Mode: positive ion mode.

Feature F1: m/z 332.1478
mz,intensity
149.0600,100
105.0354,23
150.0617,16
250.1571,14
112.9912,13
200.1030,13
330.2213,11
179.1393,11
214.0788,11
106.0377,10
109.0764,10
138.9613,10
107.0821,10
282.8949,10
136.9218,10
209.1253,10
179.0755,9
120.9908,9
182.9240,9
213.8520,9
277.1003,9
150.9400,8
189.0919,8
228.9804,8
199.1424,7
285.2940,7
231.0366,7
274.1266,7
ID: Ion formula C18H22NO5+; adduct and structure open. Retention 381 s.

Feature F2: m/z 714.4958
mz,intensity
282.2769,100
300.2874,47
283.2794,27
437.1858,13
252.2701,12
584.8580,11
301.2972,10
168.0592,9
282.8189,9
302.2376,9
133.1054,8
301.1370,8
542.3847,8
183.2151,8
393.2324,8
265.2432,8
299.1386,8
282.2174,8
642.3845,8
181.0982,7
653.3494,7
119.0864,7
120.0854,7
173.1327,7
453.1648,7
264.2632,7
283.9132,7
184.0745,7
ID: By mass alone: 173.1327 C13H17+. Formula: undetermined. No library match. Retention 387 s.

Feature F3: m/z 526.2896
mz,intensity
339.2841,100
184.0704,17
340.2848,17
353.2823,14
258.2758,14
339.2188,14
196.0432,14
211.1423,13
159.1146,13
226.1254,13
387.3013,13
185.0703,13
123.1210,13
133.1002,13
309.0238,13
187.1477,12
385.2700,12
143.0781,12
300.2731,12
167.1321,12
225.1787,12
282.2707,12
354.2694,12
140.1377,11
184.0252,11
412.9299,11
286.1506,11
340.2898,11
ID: Neutral losses: C2H8NO4P to 385.2700. By mass alone: 133.1002 C10H13+. Formula: undetermined. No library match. Retention 391 s.

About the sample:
Source given for the study: Homo sapiens
Mass spectrometer: maXis
Study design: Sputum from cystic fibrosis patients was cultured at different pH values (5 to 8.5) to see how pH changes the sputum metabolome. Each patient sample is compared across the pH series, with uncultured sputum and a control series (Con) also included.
Dose: pH 5.5
Dataset: WinCF pH Experiment Dec 2015
Tags: Cystic Fibrosis
Repository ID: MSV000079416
